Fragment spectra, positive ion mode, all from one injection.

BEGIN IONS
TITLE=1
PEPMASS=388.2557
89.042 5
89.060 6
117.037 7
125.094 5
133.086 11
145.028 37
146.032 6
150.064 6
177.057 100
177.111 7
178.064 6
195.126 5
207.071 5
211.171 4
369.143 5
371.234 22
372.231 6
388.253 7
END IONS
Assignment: Composition C16H38NO9+; not identified further. This scan alone may not settle the call. Observed at 1.7 min.

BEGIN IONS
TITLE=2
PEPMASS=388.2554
89.059 24 C4H9O2+ (piece *CCOCCO)
117.033 7 C8H5O+
133.088 14
145.026 19
149.063 9
177.055 100 C10H9O3+
177.114 9
178.061 7
191.140 7
207.144 9
268.110 6
281.036 5
371.236 47
372.227 6
372.239 6
373.237 6
386.222 5
388.256 12 C16H38NO9+ precursor
END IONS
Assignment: [M+NH4]+ of C16H34O9, probably Octaethylene glycol, OCCOCCOCCOCCOCCOCCOCCOCCO. Likely class: Organooxygen compounds. This scan alone may not settle the call. Observed at 1.8 min.
Structure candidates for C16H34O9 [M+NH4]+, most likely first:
- Octaethylene glycol, OCCOCCOCCOCCOCCOCCOCCOCCO: 0.85
- none of these: 0.15

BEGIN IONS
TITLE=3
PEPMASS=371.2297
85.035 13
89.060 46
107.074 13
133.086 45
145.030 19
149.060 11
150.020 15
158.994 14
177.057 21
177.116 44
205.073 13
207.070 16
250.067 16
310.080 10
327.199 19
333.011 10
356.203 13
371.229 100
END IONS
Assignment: Tentative composition C16H35O9+. This scan alone may not settle the call. Observed at 1.8 min.

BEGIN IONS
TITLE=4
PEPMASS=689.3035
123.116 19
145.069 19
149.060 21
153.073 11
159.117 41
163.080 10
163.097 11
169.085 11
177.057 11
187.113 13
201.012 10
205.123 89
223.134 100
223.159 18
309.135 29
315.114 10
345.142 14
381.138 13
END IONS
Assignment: Unknown. Observed at 1.8 min.

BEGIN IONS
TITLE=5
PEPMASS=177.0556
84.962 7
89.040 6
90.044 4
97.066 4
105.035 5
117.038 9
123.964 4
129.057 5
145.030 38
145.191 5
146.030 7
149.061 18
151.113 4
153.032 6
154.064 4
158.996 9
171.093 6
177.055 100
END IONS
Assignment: Ion C10H9O3+, likely [M+H]+ of C10H8O3; structure open. Observed at 1.9 min.

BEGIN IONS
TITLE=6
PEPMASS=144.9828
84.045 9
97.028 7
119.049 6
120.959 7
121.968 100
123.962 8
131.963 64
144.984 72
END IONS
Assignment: Reads as inorganic or metal-containing ion. Observed at 1.9 min.

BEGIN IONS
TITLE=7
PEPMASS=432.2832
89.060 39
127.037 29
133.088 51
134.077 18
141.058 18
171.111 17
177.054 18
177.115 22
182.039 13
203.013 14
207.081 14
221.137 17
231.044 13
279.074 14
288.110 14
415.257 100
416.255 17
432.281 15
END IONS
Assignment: Tentative composition C18H42NO10+. This scan alone may not settle the call. Observed at 1.9 min.

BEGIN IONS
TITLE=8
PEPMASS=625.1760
319.081 33 C16H15O7+
325.068 20 C18H13O6+
337.069 18 C19H13O6+
355.084 25 C12H19O12+
367.084 15 C13H19O12+
385.096 18 C13H21O13+
409.100 17 C15H21O13+
433.091 13
451.107 14 C17H23O14+
469.115 16 C17H25O15+
487.123 48 C24H23O11+
505.134 25 C24H25O12+
529.130 14 C26H25O12+ (C2H8O4 lost)
589.156 20 C28H29O14+ (2 H2O lost)
607.166 85 C28H31O15+ (H2O lost)
608.172 16
622.029 26
625.176 100 C28H33O16+ precursor
END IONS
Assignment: Composition C28H33O16+; not identified further. This scan alone may not settle the call. Observed at 1.9 min.

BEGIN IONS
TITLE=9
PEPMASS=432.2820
89.045 7
89.060 25 C4H9O2+
95.049 9 C6H7O+
109.030 10
133.089 27
148.092 12
159.025 11
169.123 8 C10H17O2+
185.117 15 C10H17O3+
187.106 9
187.816 7
192.910 8
201.003 8
285.090 7
332.064 7
415.256 100 C18H39O10+ (NH3 lost)
416.251 12 C17H38NO10+ (CH4 lost)
432.282 27 C18H42NO10+ precursor
END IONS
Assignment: Composition C18H42NO10+; not identified further. Likely class: Organooxygen compounds. This scan alone may not settle the call. Observed at 1.9 min.

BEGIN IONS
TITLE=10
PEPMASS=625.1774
319.087 22 C9H19O12+
325.073 13 C18H13O6+
355.081 28 C19H15O7+
367.083 19
385.094 17
409.091 19
433.092 10
439.105 13 C16H23O14+
457.114 11
469.112 12
487.125 40
488.130 14
505.132 30 C24H25O12+
589.156 29 C28H29O14+ (2 H2O lost)
607.171 76
608.169 21
622.026 15
625.177 100 C28H33O16+ precursor
END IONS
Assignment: Composition C28H33O16+; not identified further. Observed at 1.9 min.

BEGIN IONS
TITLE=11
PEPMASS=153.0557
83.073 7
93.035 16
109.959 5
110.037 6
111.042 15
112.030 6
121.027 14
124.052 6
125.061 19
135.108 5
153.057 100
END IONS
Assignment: Mass differences fit CO to 125.061, C2H4O2 to 93.035. Observed at 1.9 min.

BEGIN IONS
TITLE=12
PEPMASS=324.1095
129.100 7
139.116 6
143.108 8
145.032 14
150.063 6
151.078 5
177.056 100
178.060 15
203.878 7
205.118 7
223.052 7
228.954 8
245.071 5
265.082 7
275.055 8 C14H11O6+ (CH7NO lost)
306.232 7
308.068 7
322.184 7
END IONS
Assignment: Ion C15H18NO7+, likely [M+H]+ of C15H17NO7; structure open. This scan alone may not settle the call. Observed at 1.9 min.
Structure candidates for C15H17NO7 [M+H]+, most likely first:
- COc1cc(C=CC(=O)NC(CCC(=O)O)C(=O)O)ccc1O: 0.42
- none of these: 0.58

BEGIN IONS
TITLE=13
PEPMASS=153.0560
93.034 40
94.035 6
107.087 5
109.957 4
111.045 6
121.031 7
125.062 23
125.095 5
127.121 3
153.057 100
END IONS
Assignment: Mass differences fit C2H2O to 111.045, C2H4O2 to 93.034. Observed at 1.9 min.

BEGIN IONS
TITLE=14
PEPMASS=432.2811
87.046 11
89.061 21
109.102 10
133.087 33 C6H13O3+ (piece *CCOCCOCCO)
134.090 11
164.079 10
177.114 10
184.864 10
265.168 9
266.020 11
316.143 11
318.123 10
327.195 9
336.064 10
372.230 9
415.255 100 C18H39O10+ (NH3 lost)
416.260 15
432.277 25 C18H42NO10+ precursor
END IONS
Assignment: [M+NH4]+ of C18H38O10, probably Nonaethylene glycol, OCCOCCOCCOCCOCCOCCOCCOCCOCCO. Likely class: Organooxygen compounds. This scan alone may not settle the call. Observed at 1.9 min.
Structure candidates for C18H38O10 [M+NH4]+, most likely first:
- Nonaethylene glycol, OCCOCCOCCOCCOCCOCCOCCOCCOCCO: 0.81
- none of these: 0.19

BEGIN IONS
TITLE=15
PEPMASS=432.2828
89.061 21
133.086 27 C6H13O3+ (piece *CCOCCOCCO)
177.113 13 C8H17O4+ (piece *CCOCCOCCOCCO)
178.115 4
265.166 5
371.232 4
415.255 100 C18H39O10+ (NH3 lost)
416.257 25
417.261 4
432.282 70 C18H42NO10+ precursor
END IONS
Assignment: [M+NH4]+ of C18H38O10, probably Nonaethylene glycol, OCCOCCOCCOCCOCCOCCOCCOCCOCCO. Likely class: Organooxygen compounds. Observed at 1.9 min.
Structure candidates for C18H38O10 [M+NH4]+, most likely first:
- Nonaethylene glycol, OCCOCCOCCOCCOCCOCCOCCOCCOCCO: 0.86
- none of these: 0.14

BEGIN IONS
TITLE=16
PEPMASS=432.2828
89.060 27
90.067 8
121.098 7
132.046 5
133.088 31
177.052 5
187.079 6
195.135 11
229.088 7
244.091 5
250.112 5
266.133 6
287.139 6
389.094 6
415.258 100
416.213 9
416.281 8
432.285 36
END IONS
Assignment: Composition C18H42NO10+; not identified further. This scan alone may not settle the call. Observed at 2.0 min.

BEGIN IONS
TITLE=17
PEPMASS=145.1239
92.930 4
109.102 80 C8H13+ (2 H2O lost)
117.023 4
121.968 61
123.963 10
127.113 100 C8H15O+ (H2O lost)
128.120 11
131.962 21
133.958 4
145.123 20 C8H17O2+ precursor
END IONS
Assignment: Ion C8H17O2+, likely [M+H]+ of C8H16O2; structure open. This scan alone may not settle the call. Observed at 2.0 min.

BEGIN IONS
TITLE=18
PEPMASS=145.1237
109.102 59
110.106 3
121.966 24
123.965 7
127.112 100 C8H15O+ (H2O lost)
128.117 4
131.964 13
145.122 23 C8H17O2+ precursor
END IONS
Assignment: Ion C8H17O2+, likely [M+H]+ of C8H16O2; structure open. This scan alone may not settle the call. Observed at 2.0 min.

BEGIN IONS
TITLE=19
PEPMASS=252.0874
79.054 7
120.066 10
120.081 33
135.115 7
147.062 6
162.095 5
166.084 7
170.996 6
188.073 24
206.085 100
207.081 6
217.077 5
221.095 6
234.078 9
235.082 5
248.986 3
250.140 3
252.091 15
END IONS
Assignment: Composition C12H14NO5+; not identified further. This scan alone may not settle the call. Observed at 2.0 min.

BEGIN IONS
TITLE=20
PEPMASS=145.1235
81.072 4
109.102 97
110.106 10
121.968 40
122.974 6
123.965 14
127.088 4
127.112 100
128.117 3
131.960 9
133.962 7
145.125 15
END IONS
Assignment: Composition C8H17O2+; not identified further. This scan alone may not settle the call. Observed at 2.0 min.

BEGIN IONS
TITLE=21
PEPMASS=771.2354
298.047 24
303.083 44 C16H15O6+
304.088 21
313.072 98 C17H13O6+
343.082 100 C18H15O7+
344.082 26
367.084 54 C13H19O12+
368.086 28
379.084 29 C14H19O12+
397.094 29
409.092 31 C22H17O8+
427.101 20 C22H19O9+
445.117 47 C15H25O15+
463.110 21 C18H23O14+
607.160 26 C28H31O15+
625.187 23 C32H33O13+
753.234 28
771.232 44 C34H43O20+ precursor
END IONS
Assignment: [M+H]+ of C34H42O20; a weak lead is 7-O-[alpha-rhamnosyl-(1->2)-glucosyl]isoscoparin, COc1cc(-c2cc(=O)c3c(O)c(C4OC(CO)C(O)C(O)C4O)c(OC4OC(CO)C(O)C(O)C4OC4OC(C)C(O)C(O)C4O)cc3o2)ccc1O or something close to it. Likely class: Flavonoids. Observed at 2.1 min.

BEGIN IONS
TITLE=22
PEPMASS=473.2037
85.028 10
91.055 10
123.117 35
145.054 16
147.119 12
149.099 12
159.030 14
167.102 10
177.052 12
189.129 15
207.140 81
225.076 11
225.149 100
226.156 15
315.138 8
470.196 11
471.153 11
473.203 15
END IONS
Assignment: Tentative composition C22H33O11+. This scan alone may not settle the call. Observed at 2.2 min.

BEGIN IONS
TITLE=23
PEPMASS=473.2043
85.032 12
87.034 5
103.041 6
123.118 21
127.041 8
145.053 7
147.047 5
149.103 8
159.084 5
167.103 6
189.127 8 C13H17O+
207.068 8
207.141 49
208.150 5
209.155 6
225.150 100 C13H21O3+
226.153 11
456.175 5
END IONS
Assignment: Tentative composition C22H33O11+. This scan alone may not settle the call. Observed at 2.2 min.

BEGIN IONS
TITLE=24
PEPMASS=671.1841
145.051 5
332.055 14
347.078 100
348.081 15
509.128 10 C23H25O13+
END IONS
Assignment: Ion C29H35O18+, likely [M+H]+ of C29H34O18; structure open. Likely class: Flavonoids. Observed at 2.2 min.
Structure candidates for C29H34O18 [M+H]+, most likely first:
- COc1cc(-c2oc3cc(O)c(OC)c(O)c3c(=O)c2OC2OC(COC3OC(CO)C(O)C(O)C3O)C(O)C(O)C2O)ccc1O: 0.08
- Limocitrin 3-O-sophoroside, COc1cc(-c2oc3c(OC)c(O)cc(O)c3c(=O)c2OC2OC(CO)C(O)C(O)C2OC2OC(CO)C(O)C(O)C2O)ccc1O: 0.03
- COc1cc(-c2oc3c(OC)c(O)cc(O)c3c(=O)c2OC2OC(COC3OC(CO)C(O)C(O)C3O)C(O)C(O)C2O)ccc1O (in silico): 0.03
- none of these: 0.86

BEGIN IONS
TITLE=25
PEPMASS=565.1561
165.018 5 C8H5O4+
283.063 52 C9H15O10+
284.068 14
295.061 9 C17H11O5+
309.078 10
313.072 100 C17H13O6+
314.075 11
323.096 9 C12H19O10+
337.070 27 C19H13O6+
349.070 9
367.080 14 C20H15O7+
379.084 19 C14H19O12+
397.095 22 C14H21O13+
398.097 5
415.101 24 C21H19O9+
433.114 92 C21H21O10+
434.117 10
565.155 27 C26H29O14+ precursor
END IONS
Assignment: [M+H]+ of C26H28O14; a weak lead is O=c1cc(-c2ccc(O)cc2)oc2c(C3OC(CO)C(O)C(O)C3OC3OC(CO)C(O)C3O)c(O)cc(O)c12 or something close to it. Likely class: Flavonoids. Observed at 2.2 min.
Structure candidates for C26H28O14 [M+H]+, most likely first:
- Isovitexin 2''-O-arabinoside, O=c1cc(-c2ccc(O)cc2)oc2cc(O)c(C3OC(CO)C(O)C(O)C3OC3OCC(O)C(O)C3O)c(O)c12: 0.10
- O=c1cc(-c2ccc(O)cc2)oc2c(C3OC(CO)C(O)C(O)C3OC3OCC(O)C(O)C3O)c(O)cc(O)c12: 0.06
- O=c1cc(-c2ccc(O)cc2)oc2c(C3OC(CO)C(O)C(O)C3OC3OC(CO)C(O)C3O)c(O)cc(O)c12: 0.04
- none of these: 0.80

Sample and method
Source: Citrus sinensis
Acquired on: maXis 4G
Run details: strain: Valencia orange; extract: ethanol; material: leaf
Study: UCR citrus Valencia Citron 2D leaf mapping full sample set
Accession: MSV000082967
